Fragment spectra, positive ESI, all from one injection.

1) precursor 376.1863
m/z 70.0657 [10000](C4H8N+) 116.0707 [1782](C5H10NO2+) 136.0754 [1798](C8H10NO+) 220.8247 [662] 220.8502 [583] 233.1282 [4075](C13H17N2O2+ loss of C6H9NO3) 261.1220 [741] 279.1323 [410].
ID: Tentatively Pro-Tyr-Pro, O=C(NC(Cc1ccc(O)cc1)C(=O)N1CCCC1C(=O)O)C1CCCN1 or a related isomer (C19H25N3O5, [M+H]+). Estimated probability 0.68. Observed at 0.6 min.
Ranked candidates for C19H25N3O5 [M+H]+: Pro-Tyr-Pro, O=C(NC(Cc1ccc(O)cc1)C(=O)N1CCCC1C(=O)O)C1CCCN1 68%; Tyr-Pro-Pro, NC(Cc1ccc(O)cc1)C(=O)N1CCCC1C(=O)N1CCCC1C(=O)O 3%; something else 29%

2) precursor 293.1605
m/z 69.0452 [639](C3H5N2+) 83.0607 [2563](C4H7N2+) 95.0605 [1107](C5H7N2+ loss of C9H14N2O3) 134.0710 [759](C7H8N3+ loss of C7H13NO3) 136.0757 [630](C8H10NO+ loss of C6H11N3O2) 136.0867 [927](C7H10N3+ loss of C7H11NO3) 137.1075 [1118](C8H13N2+ loss of C6H8N2O3) 139.1232 [1744](C8H15N2+ loss of C6H6N2O3) 149.0231 [671](C8H5O3+ loss of C6H16N4) 219.1604 [10000](C12H19N4+ loss of C2H2O3) 221.1750 [1030] 221.9951 [1318] 247.1553 [4038](C13H19N4O+ loss of CH2O2) 293.1608 [1731](C14H21N4O3+ precursor).
ID: Best ion formula, uncertain: C14H21N4O3+. Estimated probability 0.52. Observed at 0.5 min.

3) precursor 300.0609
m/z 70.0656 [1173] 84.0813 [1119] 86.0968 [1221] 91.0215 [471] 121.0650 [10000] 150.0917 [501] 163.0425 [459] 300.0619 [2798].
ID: Formula candidates: C12H12F2N3O2S+, score 0.18. Small ions: 121.0650 C8H9O+, 86.0968 C5H12N+, 84.0813 C5H10N+, 70.0656 C4H8N+. Observed at 0.5 min.

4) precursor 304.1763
m/z 70.0655 [468](C4H8N+) 98.0602 [1172](C5H8NO+) 120.0808 [693](C8H10N+ loss of C7H12N4O2) 175.0875 [518](C10H11N2O+ loss of C5H11N3O) 200.1059 [475] 217.1332 [3484](C13H17N2O+ loss of C2H5N3O) 244.1442 [531](C14H18N3O+ loss of CH4N2O) 245.1283 [10000](C14H17N2O2+ loss of CH5N3) 287.1502 [1361](C15H19N4O2+ loss of NH3) 304.1760 [5840](C15H22N5O2+ precursor).
ID: [M+H]+ of C15H21N5O2; probably N=C(N)NCCCC1NC(=O)C(Cc2ccccc2)NC1=O or a near isomer. Estimated probability 0.75. Observed at 0.5 min.
Ranked candidates for C15H21N5O2 [M+H]+: N=C(N)NCCCC1NC(=O)C(Cc2ccccc2)NC1=O 75%; something else 25%

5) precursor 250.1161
m/z 56.0501 [1038](C3H6N+ loss of C7H11N2NaO3) 57.0704 [573](C4H9+ loss of C6H8N3NaO3) 74.0244 [1145](C2H4NO2+ loss of C8H13N2NaO) 75.0270 [557] 84.0447 [742](C4H6NO+ loss of C6H11N2NaO2) 86.0967 [434](C5H12N+ loss of C5H5N2NaO3) 140.1071 [1133](C8H14NO+ loss of C2H3N2NaO2) 141.1484 [389] 149.0272 [450] 166.0527 [1788] 186.1125 [3606](C9H16NO3+ loss of CHN2Na) 218.9575 [1754] 218.9836 [561] 250.1164 [10000](C10H17N3NaO3+ precursor).
ID: Ion C10H17N3NaO3+, likely [M+Na]+ of C10H17N3O3; structure open. Another ion of the same compound would help confirm this. Estimated probability 0.84. Observed at 0.5 min.

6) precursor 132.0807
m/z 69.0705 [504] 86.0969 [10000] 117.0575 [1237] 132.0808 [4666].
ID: The ion is C9H10N+. Much of the strong signal is not assigned to this ion. Observed at 0.6 min.

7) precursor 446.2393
m/z 86.0972 [1128](C5H12N+) 146.0599 [2766](C9H8NO+) 159.0911 [413](C10H11N2+) 188.0705 [10000](C11H10NO2+) 197.1289 [1209](C10H17N2O2+) 205.0975 [1478](C11H13N2O2+) 225.1227 [1995].
ID: Ion C22H32N5O5+, likely [M+H]+ of C22H31N5O5; structure open. Estimated probability 1.00. Observed at 0.6 min.
Ranked candidates for C22H31N5O5 [M+H]+: CC(C)CC(NC(=O)C(N)CCC(N)=O)C(=O)NC(Cc1c[nH]c2ccccc12)C(=O)O 25%; CCC(C)C(NC(=O)C(N)CCC(N)=O)C(=O)NC(Cc1c[nH]c2ccccc12)C(=O)O 6%; CC(C)CC(N)C(=O)NC(CCC(N)=O)C(=O)NC(Cc1c[nH]c2ccccc12)C(=O)O 5%; something else 64%

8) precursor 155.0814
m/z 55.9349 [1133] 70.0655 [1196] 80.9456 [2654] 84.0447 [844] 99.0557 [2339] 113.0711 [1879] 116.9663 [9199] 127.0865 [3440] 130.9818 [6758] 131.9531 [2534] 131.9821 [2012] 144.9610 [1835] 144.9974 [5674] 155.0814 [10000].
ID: Best ion formula, uncertain: C7H11N2O2+. Much of the strong signal is not assigned to this ion. Observed at 0.6 min.

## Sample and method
Organisms in the study include: Botrytis cinerea, Bacillus subtilis
Acquired on: Q Exactive HF
Preparation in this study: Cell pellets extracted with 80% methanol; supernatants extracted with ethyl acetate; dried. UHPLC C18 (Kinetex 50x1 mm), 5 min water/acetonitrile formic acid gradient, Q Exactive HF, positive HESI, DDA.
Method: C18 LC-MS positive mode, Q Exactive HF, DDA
Dataset: Botrytis-Bacillus - Interaction
